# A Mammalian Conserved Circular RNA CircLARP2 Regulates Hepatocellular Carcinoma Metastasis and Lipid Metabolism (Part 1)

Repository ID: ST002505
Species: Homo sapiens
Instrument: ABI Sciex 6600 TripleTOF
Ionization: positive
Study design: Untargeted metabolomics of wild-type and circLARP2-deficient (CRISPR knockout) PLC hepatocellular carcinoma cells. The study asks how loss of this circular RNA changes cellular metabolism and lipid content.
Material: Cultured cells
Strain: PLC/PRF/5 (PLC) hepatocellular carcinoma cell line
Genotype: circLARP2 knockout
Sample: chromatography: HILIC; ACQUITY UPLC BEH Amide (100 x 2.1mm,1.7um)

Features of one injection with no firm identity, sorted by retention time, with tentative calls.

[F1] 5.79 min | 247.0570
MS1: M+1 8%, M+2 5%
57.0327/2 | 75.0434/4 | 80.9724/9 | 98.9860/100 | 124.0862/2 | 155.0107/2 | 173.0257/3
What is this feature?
Composition C6H16O8P+; not identified further. A better scan would help confirm this. Some main peaks are unassigned, so the spectrum may be mixed.

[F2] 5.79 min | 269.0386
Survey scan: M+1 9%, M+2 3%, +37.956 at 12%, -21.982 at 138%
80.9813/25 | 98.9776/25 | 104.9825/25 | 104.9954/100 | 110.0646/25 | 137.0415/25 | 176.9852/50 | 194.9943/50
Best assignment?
Composition C6H15NaO8P+; not identified further. Another ion of the same compound would help confirm this.

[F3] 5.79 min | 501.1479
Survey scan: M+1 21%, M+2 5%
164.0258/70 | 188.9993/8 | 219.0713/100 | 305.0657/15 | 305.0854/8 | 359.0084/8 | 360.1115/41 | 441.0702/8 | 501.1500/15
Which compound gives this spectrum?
Formula candidates: C22H26N2NaO10+, score 0.19.

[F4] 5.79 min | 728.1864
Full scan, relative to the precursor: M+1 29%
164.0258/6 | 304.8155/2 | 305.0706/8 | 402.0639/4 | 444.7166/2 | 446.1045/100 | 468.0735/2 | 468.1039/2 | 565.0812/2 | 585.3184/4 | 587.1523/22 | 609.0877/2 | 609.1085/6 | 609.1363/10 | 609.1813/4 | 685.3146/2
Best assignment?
Formula candidates: C27H38NO22+, score 0.12.

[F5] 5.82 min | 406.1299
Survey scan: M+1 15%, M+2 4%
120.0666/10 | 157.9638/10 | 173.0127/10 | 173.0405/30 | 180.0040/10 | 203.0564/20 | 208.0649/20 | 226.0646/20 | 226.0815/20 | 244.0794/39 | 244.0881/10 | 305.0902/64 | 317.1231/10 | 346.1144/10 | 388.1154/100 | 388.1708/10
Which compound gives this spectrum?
Precursor loses C6H10O5 to 244.0794, C6H12O6 to 226.0646.

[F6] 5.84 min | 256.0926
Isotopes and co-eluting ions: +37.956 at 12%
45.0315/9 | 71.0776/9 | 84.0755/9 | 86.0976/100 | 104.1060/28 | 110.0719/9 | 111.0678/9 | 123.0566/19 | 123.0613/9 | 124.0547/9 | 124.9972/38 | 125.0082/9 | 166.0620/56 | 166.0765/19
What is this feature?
Ion formula probably C8H19NO6P+. A better scan would help confirm this.

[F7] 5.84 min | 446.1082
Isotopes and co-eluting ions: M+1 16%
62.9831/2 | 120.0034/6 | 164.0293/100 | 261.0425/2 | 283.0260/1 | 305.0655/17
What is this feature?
Unknown.

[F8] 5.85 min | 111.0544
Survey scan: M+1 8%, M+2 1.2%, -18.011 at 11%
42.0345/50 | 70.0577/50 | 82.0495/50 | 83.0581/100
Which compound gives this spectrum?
Composition C5H7N2O+; not identified further. A better scan would help confirm this.

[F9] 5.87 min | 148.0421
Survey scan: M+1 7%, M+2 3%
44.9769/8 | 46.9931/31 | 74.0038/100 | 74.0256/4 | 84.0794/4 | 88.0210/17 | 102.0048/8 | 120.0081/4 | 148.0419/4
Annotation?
Likely formula C5H9NO2S ([M+H]+, ion C5H10NO2S+).

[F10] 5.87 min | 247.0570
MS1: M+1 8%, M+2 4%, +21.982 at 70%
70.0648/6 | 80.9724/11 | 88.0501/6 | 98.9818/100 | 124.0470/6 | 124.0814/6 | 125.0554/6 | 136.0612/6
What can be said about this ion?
Composition C6H16O8P+; not identified further. A better scan would help confirm this. Some main peaks are unassigned, so the spectrum may be mixed.

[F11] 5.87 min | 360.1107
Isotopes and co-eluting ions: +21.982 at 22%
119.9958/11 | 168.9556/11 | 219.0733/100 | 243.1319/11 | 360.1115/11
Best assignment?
Ion formula probably C14H19N5NaO3S+. Another ion of the same compound would help confirm this.

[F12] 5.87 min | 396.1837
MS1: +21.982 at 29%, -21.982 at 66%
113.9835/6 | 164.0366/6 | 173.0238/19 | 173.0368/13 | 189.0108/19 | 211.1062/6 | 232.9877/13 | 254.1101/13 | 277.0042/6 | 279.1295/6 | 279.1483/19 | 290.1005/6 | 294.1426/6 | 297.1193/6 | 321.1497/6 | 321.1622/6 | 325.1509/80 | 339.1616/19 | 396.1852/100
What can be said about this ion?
Tentatively CC(N)C(=O)NC(C)C(=O)NC(C)C(=O)NC(C)C(=O)NC(C)C(=O)O or a related isomer (C15H27N5O6, [M+Na]+). Another ion of the same compound would help confirm this.

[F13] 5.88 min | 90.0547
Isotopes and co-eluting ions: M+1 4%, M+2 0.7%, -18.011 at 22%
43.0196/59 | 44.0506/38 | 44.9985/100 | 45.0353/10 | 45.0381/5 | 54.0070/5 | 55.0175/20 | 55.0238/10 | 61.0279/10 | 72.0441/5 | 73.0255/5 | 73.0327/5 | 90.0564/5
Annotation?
Tentatively beta-Alanine, NCCC(=O)O (C3H7NO2, [M+H]+). Class: Carboxylic acids and derivatives.
Candidates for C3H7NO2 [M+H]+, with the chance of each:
58% beta-Alanine, NCCC(=O)O
6% Alanine, CC(N)C(=O)O
36% not listed

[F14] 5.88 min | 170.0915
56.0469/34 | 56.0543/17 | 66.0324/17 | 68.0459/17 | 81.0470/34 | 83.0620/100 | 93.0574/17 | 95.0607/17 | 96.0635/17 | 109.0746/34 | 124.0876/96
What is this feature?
Composition C7H12N3O2+; not identified further. A better scan would help confirm this.

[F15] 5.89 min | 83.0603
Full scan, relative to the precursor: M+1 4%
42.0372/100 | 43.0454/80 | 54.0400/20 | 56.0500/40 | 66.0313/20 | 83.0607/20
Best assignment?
Composition C4H7N2+; not identified further. Some main peaks are unassigned, so the spectrum may be mixed.

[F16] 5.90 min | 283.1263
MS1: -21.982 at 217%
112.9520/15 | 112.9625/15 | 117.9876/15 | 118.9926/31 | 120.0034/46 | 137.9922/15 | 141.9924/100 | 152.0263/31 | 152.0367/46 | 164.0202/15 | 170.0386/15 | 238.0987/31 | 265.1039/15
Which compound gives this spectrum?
Composition C11H20N2NaO5+; not identified further. Another ion of the same compound would help confirm this. Some main peaks are unassigned, so the spectrum may be mixed.

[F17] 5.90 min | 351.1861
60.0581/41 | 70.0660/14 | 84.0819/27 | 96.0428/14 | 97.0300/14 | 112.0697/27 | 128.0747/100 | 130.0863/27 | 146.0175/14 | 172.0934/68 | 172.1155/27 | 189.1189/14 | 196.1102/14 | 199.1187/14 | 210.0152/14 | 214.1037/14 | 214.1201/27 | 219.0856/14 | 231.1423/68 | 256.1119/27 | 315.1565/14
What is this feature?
By mass alone: 84.0819 C5H10N+, 70.0660 C4H8N+. The spectrum may be mixed.

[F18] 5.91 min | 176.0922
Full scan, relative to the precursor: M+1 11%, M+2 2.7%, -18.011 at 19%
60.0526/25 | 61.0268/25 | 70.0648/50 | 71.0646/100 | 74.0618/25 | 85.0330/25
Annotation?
Ion formula probably C7H14NO4+. A better scan would help confirm this. Some main peaks are unassigned, so the spectrum may be mixed.

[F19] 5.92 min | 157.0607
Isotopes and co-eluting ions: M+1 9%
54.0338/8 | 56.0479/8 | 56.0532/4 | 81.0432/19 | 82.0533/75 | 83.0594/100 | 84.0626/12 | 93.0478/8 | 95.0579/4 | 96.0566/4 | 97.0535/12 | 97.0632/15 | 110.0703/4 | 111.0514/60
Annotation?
Likely O=C(O)C(O)Cc1c[nH]cn1 (C6H8N2O3, [M+H]+). Class: Azoles.
Candidates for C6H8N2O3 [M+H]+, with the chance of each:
79% O=C(O)C(O)Cc1c[nH]cn1
21% not listed

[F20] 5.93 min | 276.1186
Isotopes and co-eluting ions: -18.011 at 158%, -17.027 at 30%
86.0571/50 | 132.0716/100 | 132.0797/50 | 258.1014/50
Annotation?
Ion formula probably C8H23NO7P+. Another ion of the same compound would help confirm this.

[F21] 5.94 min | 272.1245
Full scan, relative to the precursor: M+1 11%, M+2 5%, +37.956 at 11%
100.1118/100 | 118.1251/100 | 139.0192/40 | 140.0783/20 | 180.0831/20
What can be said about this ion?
Ion formula probably C9H23NO6P+. Class: Glycerophospholipids. A better scan would help confirm this.

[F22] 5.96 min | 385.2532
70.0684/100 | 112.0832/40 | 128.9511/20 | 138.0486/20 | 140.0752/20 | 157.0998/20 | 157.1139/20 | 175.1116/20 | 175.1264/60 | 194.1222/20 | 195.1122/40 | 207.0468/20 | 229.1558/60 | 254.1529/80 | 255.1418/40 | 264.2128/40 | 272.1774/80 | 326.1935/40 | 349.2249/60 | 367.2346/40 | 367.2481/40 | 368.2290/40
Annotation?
Ion formula probably C17H33N6O4+. A better scan would help confirm this.
Candidates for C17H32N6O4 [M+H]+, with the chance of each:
5% leucylprolylarginine, CC(C)CC(N)C(=O)N1CCCC1C(=O)NC(CCCN=C(N)N)C(=O)O
4% Pro-Arg-Ile, CCC(C)C(NC(=O)C(CCCN=C(N)N)NC(=O)C1CCCN1)C(=O)O
4% Pro-Leu-Arg, CC(C)CC(NC(=O)C1CCCN1)C(=O)NC(CCCN=C(N)N)C(=O)O
3% Ile-Pro-Arg, CCC(C)C(N)C(=O)N1CCCC1C(=O)NC(CCCN=C(N)N)C(=O)O
84% not listed
